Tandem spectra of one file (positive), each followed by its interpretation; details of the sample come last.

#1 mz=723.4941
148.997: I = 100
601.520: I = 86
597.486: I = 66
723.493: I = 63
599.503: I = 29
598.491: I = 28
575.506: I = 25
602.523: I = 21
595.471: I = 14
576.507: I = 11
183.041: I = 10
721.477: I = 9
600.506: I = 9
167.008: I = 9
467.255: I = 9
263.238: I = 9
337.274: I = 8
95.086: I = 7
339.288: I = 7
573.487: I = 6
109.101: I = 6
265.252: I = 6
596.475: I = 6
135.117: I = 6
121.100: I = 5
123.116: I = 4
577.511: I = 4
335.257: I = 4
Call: Tentative composition C41H72O8P+. The call may need more than this one scan. Elutes at 10.4 min.
Candidates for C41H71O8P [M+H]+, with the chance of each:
  CCC=CCC=CCC=CCCCCCCCC(=O)OC(COC(=O)CCCCCCCC=CCC=CCCCCC)COP(=O)(O)OCC: 0.17
  something else: 0.83
Annotated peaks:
  723.493 = C41H72O8P+ (precursor)
  601.520 = C39H69O4+
  599.503 = C39H67O4+
  573.487 = C37H65O4+
  467.255 = C25H40O6P+
  339.288 = C21H39O3+
  337.274 = C21H37O3+
  335.257 = C21H35O3+
  265.252 = C18H33O+
  183.041 = C5H12O5P+
  135.117 = C10H15+
  123.116 = C9H15+
  121.100 = C9H13+
  109.101 = C8H13+
  95.086 = C7H11+

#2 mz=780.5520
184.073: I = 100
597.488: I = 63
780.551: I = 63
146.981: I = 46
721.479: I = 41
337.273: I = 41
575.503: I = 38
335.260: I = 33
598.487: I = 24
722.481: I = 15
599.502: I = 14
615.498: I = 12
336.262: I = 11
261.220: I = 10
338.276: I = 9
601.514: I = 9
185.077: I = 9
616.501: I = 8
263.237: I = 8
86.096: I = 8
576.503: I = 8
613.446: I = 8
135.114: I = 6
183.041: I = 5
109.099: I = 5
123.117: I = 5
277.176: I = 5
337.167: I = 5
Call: Tentatively the lipid PC 36:5 (C44H78NO8P, [M+H]+). Elutes at 10.5 min.
Annotated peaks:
  780.551 = C44H79NO8P+ (precursor)
  721.479 = C41H70O8P+ (C3H9N lost)
  615.498 = C39H67O5+
  601.514 = C39H69O4+
  599.502 = C39H67O4+
  597.488 = C39H65O4+
  575.503 = C37H67O4+
  337.273 = C21H37O3+
  335.260 = C24H33N+•
  263.237 = C18H31O+
  261.220 = C18H29O+
  184.073 = C5H15NO4P+
  183.041 = C5H12O5P+
  123.117 = C9H15+
  86.096 = C5H12N+

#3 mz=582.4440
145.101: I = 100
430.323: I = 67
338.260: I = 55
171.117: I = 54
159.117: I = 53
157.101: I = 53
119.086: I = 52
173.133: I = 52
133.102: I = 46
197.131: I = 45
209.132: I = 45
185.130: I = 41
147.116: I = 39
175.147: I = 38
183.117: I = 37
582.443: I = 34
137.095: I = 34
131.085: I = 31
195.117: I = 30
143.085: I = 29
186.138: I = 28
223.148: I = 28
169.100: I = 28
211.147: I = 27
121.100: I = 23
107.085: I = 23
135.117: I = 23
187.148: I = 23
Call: By mass alone: 173.133 C13H17+, 171.117 C13H15+, 169.100 C13H13+, 159.117 C12H15+, 157.101 C12H13+, 145.101 C11H13+, 143.085 C11H11+, 135.117 C10H15+, 133.102 C10H13+, 131.085 C10H11+, 119.086 C9H11+, 107.085 C8H11+. Elutes at 10.5 min.

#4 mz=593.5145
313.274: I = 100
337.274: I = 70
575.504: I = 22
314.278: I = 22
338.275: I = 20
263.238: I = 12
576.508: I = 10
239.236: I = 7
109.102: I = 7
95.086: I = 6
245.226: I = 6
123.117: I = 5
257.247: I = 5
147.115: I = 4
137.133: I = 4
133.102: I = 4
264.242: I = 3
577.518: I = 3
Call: Tentative composition C37H69O5+. Elutes at 10.6 min.
Annotated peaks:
  575.504 = C37H67O4+ (H2O lost)
  337.274 = C21H37O3+
  313.274 = C19H37O3+
  257.247 = C16H33O2+
  245.226 = C18H29+
  239.236 = C16H31O+
  123.117 = C9H15+
  109.102 = C8H13+
  95.086 = C7H11+

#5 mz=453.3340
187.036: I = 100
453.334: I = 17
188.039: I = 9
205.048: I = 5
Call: Tentative composition C28H46NaO3+. Elutes at 10.7 min.
Candidates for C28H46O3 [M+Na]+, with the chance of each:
  Cc1c(O)cc2c(c1C=O)OC(C)(CCCC(C)CCCC(C)CCCC(C)C)CC2: 0.11
  Cc1cc(O)c(C=O)c2c1OC(C)(CCCC(C)CCCC(C)CCCC(C)C)CC2: 0.10
  CC(=O)c1c(O)ccc2c1OC(C)(CCCC(C)CCCC(C)CCCC(C)C)CC2: 0.06
  CC(=O)c1cc2c(cc1O)OC(C)(CCCC(C)CCCC(C)CCCC(C)C)CC2: 0.04
  something else: 0.69
Annotated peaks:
  453.334 = C28H46NaO3+ (precursor)
  187.036 = C9H8NaO3+

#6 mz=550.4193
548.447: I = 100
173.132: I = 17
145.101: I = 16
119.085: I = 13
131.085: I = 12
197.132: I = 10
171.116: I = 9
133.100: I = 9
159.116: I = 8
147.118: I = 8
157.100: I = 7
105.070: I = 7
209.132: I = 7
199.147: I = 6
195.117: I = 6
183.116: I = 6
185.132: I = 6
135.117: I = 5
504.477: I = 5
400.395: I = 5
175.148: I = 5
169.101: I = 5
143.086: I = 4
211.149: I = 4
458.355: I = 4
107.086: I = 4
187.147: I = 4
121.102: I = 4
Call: By mass alone: 173.132 C13H17+, 171.116 C13H15+, 159.116 C12H15+, 145.101 C11H13+, 135.117 C10H15+, 133.100 C10H13+, 131.085 C10H11+, 119.085 C9H11+, 105.070 C8H9+. Elutes at 10.8 min.

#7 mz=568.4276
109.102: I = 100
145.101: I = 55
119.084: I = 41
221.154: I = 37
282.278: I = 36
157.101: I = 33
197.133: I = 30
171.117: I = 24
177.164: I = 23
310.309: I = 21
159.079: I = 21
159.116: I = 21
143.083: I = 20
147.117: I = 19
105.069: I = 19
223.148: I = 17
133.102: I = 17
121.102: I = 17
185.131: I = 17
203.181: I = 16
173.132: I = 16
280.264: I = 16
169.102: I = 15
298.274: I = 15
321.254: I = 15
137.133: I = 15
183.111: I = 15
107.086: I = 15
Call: By mass alone: 173.132 C13H17+, 171.117 C13H15+, 159.116 C12H15+, 157.101 C12H13+, 147.117 C11H15+, 145.101 C11H13+, 137.133 C10H17+, 121.102 C9H13+, 119.084 C9H11+, 109.102 C8H13+, 105.069 C8H9+. Elutes at 10.8 min.

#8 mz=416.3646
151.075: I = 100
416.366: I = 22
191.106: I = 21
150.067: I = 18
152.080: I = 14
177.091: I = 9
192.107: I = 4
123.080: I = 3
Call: Ranked ion formulas (unconfirmed): C24H51NO2P+ (72% of fragment height). Elutes at 10.9 min.

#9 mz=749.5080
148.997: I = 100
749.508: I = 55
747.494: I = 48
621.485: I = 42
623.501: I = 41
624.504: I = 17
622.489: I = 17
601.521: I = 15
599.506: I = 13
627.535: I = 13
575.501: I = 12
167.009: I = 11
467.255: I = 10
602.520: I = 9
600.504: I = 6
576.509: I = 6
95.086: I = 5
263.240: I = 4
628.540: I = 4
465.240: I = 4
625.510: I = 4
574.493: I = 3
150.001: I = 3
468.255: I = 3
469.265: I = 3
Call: Likely formula C41H75O8P ([M+Na]+, ion C41H75NaO8P+). Elutes at 11.0 min.
Candidates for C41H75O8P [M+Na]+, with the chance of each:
  CCCCCC=CCC=CCCCCCCCC(=O)OC(COC(=O)CCCCCCCC=CCCCCCCCC)COP(=O)(O)OCC: 0.30
  CCC=CCC=CCC=CCCCCCCCCCC(=O)OC(COC(=O)CCCCCCCCCCCCCCC)COP(=O)(O)OCC: 0.08
  CCCC=CCC=CCCCCCCCC(=O)OC(COC(=O)CCCCCCCCCC=CCCCCCCCC)COP(=O)(O)OCC: 0.04
  something else: 0.58
Annotated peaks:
  749.508 = C41H75NaO8P+ (precursor)
  601.521 = C39H69O4+
  599.506 = C39H67O4+
  167.009 = C2H9NaO5P+
  148.997 = C2H7NaO4P+

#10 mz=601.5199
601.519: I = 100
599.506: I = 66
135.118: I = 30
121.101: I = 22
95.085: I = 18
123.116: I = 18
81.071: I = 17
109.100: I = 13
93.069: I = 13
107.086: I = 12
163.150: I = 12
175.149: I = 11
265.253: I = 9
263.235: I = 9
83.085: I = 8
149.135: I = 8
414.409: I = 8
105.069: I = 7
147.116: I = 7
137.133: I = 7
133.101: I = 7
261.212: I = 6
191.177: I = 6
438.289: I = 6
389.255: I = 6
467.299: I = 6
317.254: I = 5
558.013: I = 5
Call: The ion is C39H69O4+. Elutes at 11.0 min.
Annotated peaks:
  601.519 = C39H69O4+ (precursor)
  265.253 = C18H33O+
  147.116 = C11H15+
  137.133 = C10H17+
  133.101 = C10H13+
  123.116 = C9H15+
  121.101 = C9H13+
  109.100 = C8H13+
  107.086 = C8H11+
  105.069 = C8H9+
  95.085 = C7H11+
  93.069 = C7H9+
  83.085 = C6H11+
  81.071 = C6H9+

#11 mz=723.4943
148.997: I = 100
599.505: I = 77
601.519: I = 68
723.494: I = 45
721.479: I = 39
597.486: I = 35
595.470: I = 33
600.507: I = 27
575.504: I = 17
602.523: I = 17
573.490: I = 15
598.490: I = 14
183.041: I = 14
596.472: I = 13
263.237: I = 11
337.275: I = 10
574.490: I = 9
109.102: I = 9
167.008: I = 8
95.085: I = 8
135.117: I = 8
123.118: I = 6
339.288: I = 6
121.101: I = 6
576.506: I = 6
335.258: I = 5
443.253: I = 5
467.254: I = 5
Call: Tentative composition C41H72O8P+. The call may need more than this one scan. Elutes at 11.1 min.
Candidates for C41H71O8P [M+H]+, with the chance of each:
  CCC=CCC=CCC=CCCCCCCCC(=O)OC(COC(=O)CCCCCCCC=CCC=CCCCCC)COP(=O)(O)OCC: 0.17
  something else: 0.83
Annotated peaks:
  723.494 = C41H72O8P+ (precursor)
  601.519 = C39H69O4+
  599.505 = C39H67O4+
  575.504 = C37H67O4+
  467.254 = C25H40O6P+
  443.253 = C23H40O6P+
  339.288 = C21H39O3+
  337.275 = C21H37O3+
  335.258 = C21H35O3+
  263.237 = C18H31O+
  183.041 = C5H12O5P+
  135.117 = C10H15+
  123.118 = C9H15+
  121.101 = C9H13+
  109.102 = C8H13+
  95.085 = C7H11+

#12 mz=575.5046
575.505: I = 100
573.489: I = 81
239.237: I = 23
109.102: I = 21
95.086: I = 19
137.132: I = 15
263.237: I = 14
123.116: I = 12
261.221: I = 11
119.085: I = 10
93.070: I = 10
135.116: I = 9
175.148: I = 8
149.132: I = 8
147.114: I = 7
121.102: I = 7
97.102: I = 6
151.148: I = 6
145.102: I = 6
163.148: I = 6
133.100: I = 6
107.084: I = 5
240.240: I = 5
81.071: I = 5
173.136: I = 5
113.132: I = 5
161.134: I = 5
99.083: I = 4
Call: Tentative composition C37H67O4+. Elutes at 11.1 min.
Annotated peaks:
  575.505 = C37H67O4+ (precursor)
  263.237 = C18H31O+
  261.221 = C18H29O+
  239.237 = C16H31O+
  175.148 = C13H19+
  163.148 = C12H19+
  151.148 = C11H19+
  149.132 = C11H17+
  137.132 = C10H17+
  135.116 = C10H15+
  133.100 = C10H13+
  123.116 = C9H15+
  121.102 = C9H13+
  119.085 = C9H11+
  113.132 = C8H17+
  107.084 = C8H11+
  97.102 = C7H13+
  95.086 = C7H11+
  93.070 = C7H9+

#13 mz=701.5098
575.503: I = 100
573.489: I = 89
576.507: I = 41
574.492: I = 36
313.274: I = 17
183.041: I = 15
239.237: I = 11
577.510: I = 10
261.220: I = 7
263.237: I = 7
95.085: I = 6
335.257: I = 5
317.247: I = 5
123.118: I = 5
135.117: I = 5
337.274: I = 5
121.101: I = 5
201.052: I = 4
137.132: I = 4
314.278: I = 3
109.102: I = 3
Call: Likely formula C39H73O8P ([M+H]+, ion C39H74O8P+). Class: Glycerophospholipids. Elutes at 11.1 min.
Candidates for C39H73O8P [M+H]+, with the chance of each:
  1-palmitoyl-2-linoleoyl-glycero-3-phosphoethanol, CCCCCC=CCC=CCCCCCCCC(=O)OC(COC(=O)CCCCCCCCCCCCCCC)COP(=O)(O)OCC: 0.30
  CCCCCC=CCC=CCCCCCCCC(=O)OCC(COP(=O)(O)OCC)OC(=O)CCCCCCCCCCCCCCC: 0.13
  CCCCCC=CCC=CCCCCCCCC(=O)OC(COC(=O)C(C)CCCCCCCCCCCCC)COP(=O)(O)OCC: 0.03
  something else: 0.54
Annotated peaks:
  575.503 = C37H67O4+
  573.489 = C37H65O4+
  337.274 = C21H37O3+
  335.257 = C21H35O3+
  317.247 = C21H33O2+
  313.274 = C19H37O3+
  263.237 = C18H31O+
  261.220 = C18H29O+
  239.237 = C16H31O+
  183.041 = C5H12O5P+
  135.117 = C10H15+
  121.101 = C9H13+
  95.085 = C7H11+

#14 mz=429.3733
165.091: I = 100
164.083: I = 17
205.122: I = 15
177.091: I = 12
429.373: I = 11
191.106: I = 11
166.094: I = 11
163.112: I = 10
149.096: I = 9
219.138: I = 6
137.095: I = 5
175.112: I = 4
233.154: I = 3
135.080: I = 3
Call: Likely formula C29H48O2 ([M+H]+, ion C29H49O2+). Elutes at 11.2 min.
Candidates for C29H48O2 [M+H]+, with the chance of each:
  C=C(C)CCCC(C)CCCC(C)CCCC1(C)CCc2c(C)c(O)c(C)c(C)c2O1: 0.30
  C=C(C)C(CCC(C)CCCC(C)C)CCC1(C)CCc2c(C)c(O)c(C)c(C)c2O1: 0.03
  something else: 0.67
Annotated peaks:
  429.373 = C29H49O2+ (precursor)
  219.138 = C14H19O2+
  205.122 = C13H17O2+
  191.106 = C12H15O2+
  177.091 = C11H13O2+
  165.091 = C10H13O2+
  164.083 = C10H12O2+•
  163.112 = C11H15O+
  149.096 = C10H13O+
  137.095 = C9H13O+

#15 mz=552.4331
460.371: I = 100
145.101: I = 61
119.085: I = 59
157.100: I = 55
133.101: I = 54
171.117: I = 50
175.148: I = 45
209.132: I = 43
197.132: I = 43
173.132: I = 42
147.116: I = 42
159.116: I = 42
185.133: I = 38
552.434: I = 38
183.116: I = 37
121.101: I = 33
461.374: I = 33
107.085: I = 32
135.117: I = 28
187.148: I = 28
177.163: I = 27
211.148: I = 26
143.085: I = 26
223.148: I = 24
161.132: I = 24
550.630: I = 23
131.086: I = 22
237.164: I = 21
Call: By mass alone: 173.132 C13H17+, 171.117 C13H15+, 161.132 C12H17+, 159.116 C12H15+, 157.100 C12H13+, 147.116 C11H15+, 145.101 C11H13+, 143.085 C11H11+, 135.117 C10H15+, 133.101 C10H13+, 131.086 C10H11+, 121.101 C9H13+, 119.085 C9H11+, 107.085 C8H11+. Elutes at 11.2 min.

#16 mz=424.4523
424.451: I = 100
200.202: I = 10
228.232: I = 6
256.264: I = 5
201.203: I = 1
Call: Tentative composition C28H58NO+. Elutes at 11.4 min.

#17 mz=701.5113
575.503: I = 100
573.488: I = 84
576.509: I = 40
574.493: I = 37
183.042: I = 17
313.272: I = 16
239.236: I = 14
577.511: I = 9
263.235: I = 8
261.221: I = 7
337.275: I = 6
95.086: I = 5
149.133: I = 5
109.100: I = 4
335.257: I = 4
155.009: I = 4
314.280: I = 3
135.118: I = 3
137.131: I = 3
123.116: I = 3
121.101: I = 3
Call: Likely formula C39H73O8P ([M+H]+, ion C39H74O8P+). Elutes at 11.7 min.
Candidates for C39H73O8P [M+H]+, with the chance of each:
  1-palmitoyl-2-linoleoyl-glycero-3-phosphoethanol, CCCCCC=CCC=CCCCCCCCC(=O)OC(COC(=O)CCCCCCCCCCCCCCC)COP(=O)(O)OCC: 0.30
  CCCCCC=CCC=CCCCCCCCC(=O)OCC(COP(=O)(O)OCC)OC(=O)CCCCCCCCCCCCCCC: 0.13
  CCCCCC=CCC=CCCCCCCCC(=O)OC(COC(=O)C(C)CCCCCCCCCCCCC)COP(=O)(O)OCC: 0.03
  something else: 0.54
Annotated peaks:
  575.503 = C37H67O4+
  573.488 = C37H65O4+
  337.275 = C21H37O3+
  313.272 = C19H37O3+
  263.235 = C18H31O+
  261.221 = C18H29O+
  239.236 = C16H31O+
  183.042 = C5H12O5P+
  149.133 = C11H17+
  109.100 = C8H13+
  95.086 = C7H11+

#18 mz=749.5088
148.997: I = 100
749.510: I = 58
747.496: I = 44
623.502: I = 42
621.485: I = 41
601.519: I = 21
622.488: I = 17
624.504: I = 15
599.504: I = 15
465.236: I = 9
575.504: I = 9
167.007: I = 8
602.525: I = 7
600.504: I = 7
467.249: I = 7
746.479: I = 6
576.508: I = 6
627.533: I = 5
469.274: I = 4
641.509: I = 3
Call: Likely formula C41H75O8P ([M+Na]+, ion C41H75NaO8P+). Elutes at 11.7 min.
Candidates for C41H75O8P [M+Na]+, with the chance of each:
  CCCCCC=CCC=CCCCCCCCC(=O)OC(COC(=O)CCCCCCCC=CCCCCCCCC)COP(=O)(O)OCC: 0.30
  CCC=CCC=CCC=CCCCCCCCCCC(=O)OC(COC(=O)CCCCCCCCCCCCCCC)COP(=O)(O)OCC: 0.08
  CCCC=CCC=CCCCCCCCC(=O)OC(COC(=O)CCCCCCCCCC=CCCCCCCCC)COP(=O)(O)OCC: 0.04
  something else: 0.58
Annotated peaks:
  749.510 = C41H75NaO8P+ (precursor)
  627.533 = C39H72NaO4+
  599.504 = C39H67O4+
  575.504 = C37H67O4+
  465.236 = C23H39NaO6P+
  167.007 = C2H9NaO5P+
  148.997 = C2H7NaO4P+

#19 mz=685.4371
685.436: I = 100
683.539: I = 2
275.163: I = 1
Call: Tentative composition C42H63NaO4P+. This ion alone may not settle the call. Elutes at 11.8 min.

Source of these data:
Source given for the study: food metagenome
MS platform: maXis
Food category: food_source_plant
Method: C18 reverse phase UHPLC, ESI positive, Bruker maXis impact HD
Material: Cilantro_raw
Setting: solid material, frozen
Extract: ethanol-water (19:1)
Dataset: GFOP - Food - Beverage - Data set 1
Accession: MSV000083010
